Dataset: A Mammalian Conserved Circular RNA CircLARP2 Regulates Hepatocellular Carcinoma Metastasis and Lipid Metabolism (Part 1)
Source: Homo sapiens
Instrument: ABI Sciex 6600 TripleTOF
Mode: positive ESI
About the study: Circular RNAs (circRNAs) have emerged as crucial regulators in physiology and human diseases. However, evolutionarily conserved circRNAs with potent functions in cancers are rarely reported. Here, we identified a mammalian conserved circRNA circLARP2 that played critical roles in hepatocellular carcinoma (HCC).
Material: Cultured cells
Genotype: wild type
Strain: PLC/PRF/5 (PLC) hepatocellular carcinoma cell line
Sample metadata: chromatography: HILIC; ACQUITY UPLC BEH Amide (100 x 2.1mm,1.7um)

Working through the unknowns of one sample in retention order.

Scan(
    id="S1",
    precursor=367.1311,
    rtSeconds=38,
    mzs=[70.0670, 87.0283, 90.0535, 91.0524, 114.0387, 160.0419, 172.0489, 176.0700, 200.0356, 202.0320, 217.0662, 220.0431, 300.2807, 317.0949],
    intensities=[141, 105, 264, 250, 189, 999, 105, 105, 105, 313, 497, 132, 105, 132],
    label=["", "", "C3H8NO2+", "", "", "C6H10NO2S+", "", "C10H10NO2+", "", "C11H8NOS+", "", "C11H10NO2S+", "", "C16H17N2O3S+ (CH6O2 lost)"]
)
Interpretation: Tentatively COC(=O)C(NC(=O)Cc1ccccc1)C1NC(C(=O)O)C(C)(C)S1 or a related isomer (C17H22N2O5S, [M+H]+).
Structure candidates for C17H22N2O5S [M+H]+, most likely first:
  COC(=O)C(NC(=O)Cc1ccccc1)C1NC(C(=O)O)C(C)(C)S1: 28%
  not listed: 72%

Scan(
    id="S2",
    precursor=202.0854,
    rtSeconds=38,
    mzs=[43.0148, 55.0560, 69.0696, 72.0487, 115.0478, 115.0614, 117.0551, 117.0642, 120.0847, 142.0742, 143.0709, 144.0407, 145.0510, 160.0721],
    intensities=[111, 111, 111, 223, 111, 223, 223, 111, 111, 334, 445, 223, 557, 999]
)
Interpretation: Ion formula C12H12NO2+; adduct and structure open. A better scan would help confirm this. Much of the strong signal is not assigned to this ion.

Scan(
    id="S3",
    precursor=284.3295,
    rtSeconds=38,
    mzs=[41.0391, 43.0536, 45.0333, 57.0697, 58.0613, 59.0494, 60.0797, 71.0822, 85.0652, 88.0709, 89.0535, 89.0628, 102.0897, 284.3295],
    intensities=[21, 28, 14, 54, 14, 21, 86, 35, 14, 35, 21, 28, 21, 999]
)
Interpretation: Ion formula probably C19H42N+.

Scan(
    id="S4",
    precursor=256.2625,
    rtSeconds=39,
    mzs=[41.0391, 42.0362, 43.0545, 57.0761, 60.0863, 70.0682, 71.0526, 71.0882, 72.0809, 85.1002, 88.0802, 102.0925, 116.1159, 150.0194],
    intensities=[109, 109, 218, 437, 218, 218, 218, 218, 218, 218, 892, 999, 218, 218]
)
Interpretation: Low-mass fragments fit 102.0925 C5H12NO+, 85.1002 C6H13+, 72.0809 C4H10N+, 43.0545 C3H7+, 41.0391 C3H5+.

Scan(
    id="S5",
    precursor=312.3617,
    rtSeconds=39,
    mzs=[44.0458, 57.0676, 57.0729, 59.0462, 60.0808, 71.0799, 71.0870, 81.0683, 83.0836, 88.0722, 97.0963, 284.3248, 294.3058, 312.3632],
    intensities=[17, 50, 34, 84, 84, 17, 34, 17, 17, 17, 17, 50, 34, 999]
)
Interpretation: Ion formula probably C21H46N+.

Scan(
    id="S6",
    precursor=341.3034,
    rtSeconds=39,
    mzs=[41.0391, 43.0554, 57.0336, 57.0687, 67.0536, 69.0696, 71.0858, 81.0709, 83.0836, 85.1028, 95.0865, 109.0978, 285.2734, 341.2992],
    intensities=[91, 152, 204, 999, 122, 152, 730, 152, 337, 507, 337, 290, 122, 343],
    label=["C3H5+", "C3H7+", "C3H5O+", "C4H9+", "C5H7+", "C5H9+", "C5H11+", "C6H9+", "", "", "C7H11+", "", "", ""]
)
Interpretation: Tentatively the lipid MG 18:0 (C21H42O4, [M+H-H2O]+).

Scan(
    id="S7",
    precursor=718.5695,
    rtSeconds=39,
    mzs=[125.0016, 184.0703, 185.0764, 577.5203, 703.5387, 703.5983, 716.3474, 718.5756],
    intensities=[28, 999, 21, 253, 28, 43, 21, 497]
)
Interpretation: Ion formula C40H81NO7P+; adduct and structure open. A better scan would help confirm this.

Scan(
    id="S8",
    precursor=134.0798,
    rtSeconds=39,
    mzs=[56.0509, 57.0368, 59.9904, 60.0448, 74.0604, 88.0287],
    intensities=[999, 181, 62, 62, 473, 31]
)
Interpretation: Ion formula C5H12NO3+; adduct and structure open. This ion alone may not settle the call.

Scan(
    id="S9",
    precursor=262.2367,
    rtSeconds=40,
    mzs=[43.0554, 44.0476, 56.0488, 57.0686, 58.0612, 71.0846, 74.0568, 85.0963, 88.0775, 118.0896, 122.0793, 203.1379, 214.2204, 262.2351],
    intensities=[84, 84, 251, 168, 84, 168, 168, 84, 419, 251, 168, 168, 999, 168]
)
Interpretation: Low-mass fragments fit 71.0846 C5H11+, 57.0686 C4H9+, 56.0488 C3H6N+, 43.0554 C3H7+.

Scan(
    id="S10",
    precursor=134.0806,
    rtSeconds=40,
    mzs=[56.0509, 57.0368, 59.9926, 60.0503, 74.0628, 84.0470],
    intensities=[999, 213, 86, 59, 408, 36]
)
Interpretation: Ion formula C5H12NO3+; adduct and structure open. This ion alone may not settle the call.

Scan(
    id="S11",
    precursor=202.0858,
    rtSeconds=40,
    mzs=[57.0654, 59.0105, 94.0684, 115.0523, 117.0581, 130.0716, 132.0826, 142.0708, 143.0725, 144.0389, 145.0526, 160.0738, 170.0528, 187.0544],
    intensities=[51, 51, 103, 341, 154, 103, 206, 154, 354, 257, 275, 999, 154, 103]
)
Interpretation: Ion formula C12H12NO2+; adduct and structure open. A better scan would help confirm this. Much of the strong signal is not assigned to this ion.

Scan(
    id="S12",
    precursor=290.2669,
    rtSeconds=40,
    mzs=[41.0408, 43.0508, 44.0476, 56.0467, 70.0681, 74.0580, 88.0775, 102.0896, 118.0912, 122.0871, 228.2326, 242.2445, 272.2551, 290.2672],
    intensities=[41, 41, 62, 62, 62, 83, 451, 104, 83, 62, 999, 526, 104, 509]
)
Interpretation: Ion formula C16H36NO3+; adduct and structure open. A better scan would help confirm this.

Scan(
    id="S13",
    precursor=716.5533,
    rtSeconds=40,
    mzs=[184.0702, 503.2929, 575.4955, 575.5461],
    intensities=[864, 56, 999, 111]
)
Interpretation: Ion formula probably C40H79NO7P+. A better scan would help confirm this.

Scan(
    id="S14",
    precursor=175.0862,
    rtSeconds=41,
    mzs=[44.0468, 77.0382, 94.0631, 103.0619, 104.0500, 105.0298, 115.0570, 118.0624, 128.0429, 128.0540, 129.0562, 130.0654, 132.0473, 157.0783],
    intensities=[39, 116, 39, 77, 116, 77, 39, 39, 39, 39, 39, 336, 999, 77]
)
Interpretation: Mass differences fit CH3NO to 130.0654. Low-mass fragments fit 130.0654 C9H8N+, 104.0500 C7H6N+. Possible markers: 130.0654 (indole methylene).

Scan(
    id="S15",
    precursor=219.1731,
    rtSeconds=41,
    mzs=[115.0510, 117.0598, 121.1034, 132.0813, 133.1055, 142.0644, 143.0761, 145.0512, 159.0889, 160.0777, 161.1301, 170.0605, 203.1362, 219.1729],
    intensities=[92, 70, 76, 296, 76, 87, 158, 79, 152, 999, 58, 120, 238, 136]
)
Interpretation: Not annotated.
